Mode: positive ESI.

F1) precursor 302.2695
(95.0790 1) (99.0412 1) (106.0868 7)[C4H12NO2+] (120.0752 1) (157.0741 1) (284.2571 7)[C17H34NO2+ (H2O lost)] (285.2609 2) (286.2783 1) (300.7274 1) (302.2682 100)[C17H36NO3+ precursor]
Result: Best ion formula, uncertain: C17H36NO3+. RT 10.6 min.
Ranked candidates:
- N,N-bis(2-hydroxyethyl)tridecanamide, CCCCCCCCCCCCC(=O)N(CCO)CCO as [M+H]+: 0.20
- 17-oxoheptadecanoic acid, O=CCCCCCCCCCCCCCCCC(=O)O as [M+NH4]+: 0.06
- 2-(1-hydroxytridecyl)pyrrolidine-3,4-diol, CCCCCCCCCCCCC(O)C1NCC(O)C1O as [M+H]+: 0.04
- none of these: 0.70

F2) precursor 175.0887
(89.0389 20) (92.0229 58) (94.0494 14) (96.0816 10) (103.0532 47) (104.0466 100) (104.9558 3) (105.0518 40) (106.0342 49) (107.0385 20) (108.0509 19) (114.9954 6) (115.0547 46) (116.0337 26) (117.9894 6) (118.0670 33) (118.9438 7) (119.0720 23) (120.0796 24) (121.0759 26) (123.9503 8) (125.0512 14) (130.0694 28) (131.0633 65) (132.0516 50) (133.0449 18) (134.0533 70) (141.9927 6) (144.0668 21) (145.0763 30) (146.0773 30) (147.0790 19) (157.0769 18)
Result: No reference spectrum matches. Formula: undetermined. Precursor loses H2O to 157.0769, CH2O to 145.0763. By mass alone: 96.0816 C6H10N+. RT 10.8 min.

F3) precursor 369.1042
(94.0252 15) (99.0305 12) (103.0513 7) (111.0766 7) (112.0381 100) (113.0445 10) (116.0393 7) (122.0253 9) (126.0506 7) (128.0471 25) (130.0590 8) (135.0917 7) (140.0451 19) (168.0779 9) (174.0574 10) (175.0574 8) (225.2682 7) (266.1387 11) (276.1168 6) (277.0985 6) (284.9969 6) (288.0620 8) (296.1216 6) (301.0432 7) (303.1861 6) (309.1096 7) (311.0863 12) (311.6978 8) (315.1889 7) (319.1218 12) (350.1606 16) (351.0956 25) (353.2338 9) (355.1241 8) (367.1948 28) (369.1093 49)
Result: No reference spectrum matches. Formula candidates: C15H21N4O3S2+ (77% of fragment height). RT 10.9 min.

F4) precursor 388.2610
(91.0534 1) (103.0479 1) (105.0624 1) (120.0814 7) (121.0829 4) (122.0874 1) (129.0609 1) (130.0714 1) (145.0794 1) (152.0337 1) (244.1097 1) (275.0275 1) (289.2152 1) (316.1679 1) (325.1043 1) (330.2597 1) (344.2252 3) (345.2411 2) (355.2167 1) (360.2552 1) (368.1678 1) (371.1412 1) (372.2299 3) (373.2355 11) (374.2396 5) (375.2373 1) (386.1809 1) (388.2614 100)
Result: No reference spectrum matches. Formula candidates: C22H34N3O3+ (63% of fragment height). RT 10.9 min.

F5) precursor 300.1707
(86.0985 2) (93.0551 2) (100.0756 2) (103.0535 17)[C8H7+] (106.0884 12) (109.0818 2) (114.0488 2) (115.0477 4) (121.0610 3) (122.0780 2) (123.1132 2) (125.0510 2) (125.1603 3) (130.0635 100)[C9H8N+] (131.0727 4) (132.0909 3) (154.0586 2) (158.0891 2) (168.0824 4) (199.0696 2) (258.2390 2) (259.1030 2) (268.1090 2) (268.7800 2) (270.0819 3) (273.0978 2) (281.0829 4) (281.2171 2) (282.2445 10) (283.0988 4) (283.2578 3) (284.0668 3) (284.2646 38) (285.1588 2) (298.1349 5)
Result: Best ion formula, uncertain: C17H22N3O2+. RT 11.0 min.

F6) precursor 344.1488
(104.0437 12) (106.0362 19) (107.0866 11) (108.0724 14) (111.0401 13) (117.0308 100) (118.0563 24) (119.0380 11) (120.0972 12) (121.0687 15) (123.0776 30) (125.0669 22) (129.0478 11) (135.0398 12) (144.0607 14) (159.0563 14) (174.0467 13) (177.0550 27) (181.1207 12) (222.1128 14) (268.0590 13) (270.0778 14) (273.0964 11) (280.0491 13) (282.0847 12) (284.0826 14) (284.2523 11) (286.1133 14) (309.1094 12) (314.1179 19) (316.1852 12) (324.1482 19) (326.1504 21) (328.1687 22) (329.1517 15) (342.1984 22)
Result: Best ion formula, uncertain: C19H22NO5+. Much of the strong signal is not assigned to this ion. RT 11.0 min.

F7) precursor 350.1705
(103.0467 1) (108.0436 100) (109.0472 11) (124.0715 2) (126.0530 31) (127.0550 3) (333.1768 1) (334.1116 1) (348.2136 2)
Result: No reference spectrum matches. Formula candidates: C17H24N3O5+ (83% of fragment height). RT 11.1 min.

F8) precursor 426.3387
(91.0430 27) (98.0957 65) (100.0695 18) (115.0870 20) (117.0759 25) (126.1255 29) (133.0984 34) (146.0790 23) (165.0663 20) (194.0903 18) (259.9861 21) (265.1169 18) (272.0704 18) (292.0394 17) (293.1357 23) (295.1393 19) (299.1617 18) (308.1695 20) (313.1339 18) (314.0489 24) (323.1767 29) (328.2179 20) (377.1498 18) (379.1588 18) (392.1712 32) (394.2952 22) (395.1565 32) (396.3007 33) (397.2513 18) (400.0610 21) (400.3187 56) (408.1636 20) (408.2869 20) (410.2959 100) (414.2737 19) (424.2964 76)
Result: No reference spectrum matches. Formula: undetermined. By mass alone: 146.0790 C6H12NO3+, 126.1255 C8H16N+, 115.0870 C5H11N2O+, 98.0957 C6H12N+. RT 11.3 min.

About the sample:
Sample origin: Bacteria (unidentified marine isolate)
MS platform: micrOTOF-Q II
Medium: A1 liquid medium
Material: bacterial culture extract
Extract: ethyl acetate
Insecticidal activity class: C
Method: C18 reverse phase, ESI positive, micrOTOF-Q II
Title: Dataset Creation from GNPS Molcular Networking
